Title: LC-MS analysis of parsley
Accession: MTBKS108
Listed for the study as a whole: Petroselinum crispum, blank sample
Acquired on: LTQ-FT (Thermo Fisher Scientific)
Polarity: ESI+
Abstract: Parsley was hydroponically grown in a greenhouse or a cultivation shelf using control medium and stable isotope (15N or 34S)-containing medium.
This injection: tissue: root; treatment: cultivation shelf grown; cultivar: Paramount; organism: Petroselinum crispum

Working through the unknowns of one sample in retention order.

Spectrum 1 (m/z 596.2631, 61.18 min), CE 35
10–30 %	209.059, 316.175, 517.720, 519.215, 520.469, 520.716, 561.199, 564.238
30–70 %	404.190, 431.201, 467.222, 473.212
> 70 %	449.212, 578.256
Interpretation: Losses from the precursor: CH4O to 564.238, C5H7NO3 to 467.222. Ranked ion formulas (unconfirmed): C24H42N3O14+ 0.16. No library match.

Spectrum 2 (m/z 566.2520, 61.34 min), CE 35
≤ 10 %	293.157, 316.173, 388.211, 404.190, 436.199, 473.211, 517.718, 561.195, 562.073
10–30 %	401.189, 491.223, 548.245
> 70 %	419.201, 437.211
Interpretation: Losses from the precursor: C5H7NO3 to 437.211. Ranked ion formulas (unconfirmed): C27H40N3O8S+ 0.41. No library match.

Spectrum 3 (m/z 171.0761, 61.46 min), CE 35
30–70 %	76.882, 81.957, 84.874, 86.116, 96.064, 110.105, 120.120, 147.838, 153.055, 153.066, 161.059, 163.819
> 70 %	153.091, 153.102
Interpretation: Best ion formula, uncertain: C7H11N2O3+. Much of the strong signal is not assigned to this ion.

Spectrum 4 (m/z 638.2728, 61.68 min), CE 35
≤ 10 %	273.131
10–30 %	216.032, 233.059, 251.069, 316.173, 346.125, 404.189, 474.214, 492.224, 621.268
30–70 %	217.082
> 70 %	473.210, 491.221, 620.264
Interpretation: Losses from the precursor: H2O to 620.264. No confident formula. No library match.

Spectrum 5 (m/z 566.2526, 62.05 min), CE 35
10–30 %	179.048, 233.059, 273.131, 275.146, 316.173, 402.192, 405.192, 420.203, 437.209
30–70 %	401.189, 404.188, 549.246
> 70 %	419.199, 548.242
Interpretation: Losses from the precursor: H2O to 548.242, C5H7NO3 to 437.209. Ranked ion formulas (unconfirmed): C27H40N3O8S+ 0.45. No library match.

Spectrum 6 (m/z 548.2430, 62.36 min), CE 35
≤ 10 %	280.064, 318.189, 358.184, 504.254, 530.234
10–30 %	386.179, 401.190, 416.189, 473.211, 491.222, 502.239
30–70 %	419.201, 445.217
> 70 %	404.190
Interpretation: Losses from the precursor: CH2O2 to 502.239, C2H5NO2 to 473.211, C5H7NO3 to 419.201. Ranked ion formulas (unconfirmed): C27H38N3O7S+ 0.32. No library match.

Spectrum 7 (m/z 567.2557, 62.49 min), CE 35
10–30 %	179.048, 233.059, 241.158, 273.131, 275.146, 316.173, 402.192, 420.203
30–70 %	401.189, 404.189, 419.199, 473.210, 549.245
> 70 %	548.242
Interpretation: No confident formula. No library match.

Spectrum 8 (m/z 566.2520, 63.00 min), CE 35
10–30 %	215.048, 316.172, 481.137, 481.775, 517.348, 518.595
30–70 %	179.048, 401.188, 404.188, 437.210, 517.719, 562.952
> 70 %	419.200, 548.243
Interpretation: Losses from the precursor: H2O to 548.243, C5H7NO3 to 437.210. Ranked ion formulas (unconfirmed): C27H40N3O8S+ 0.25. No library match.
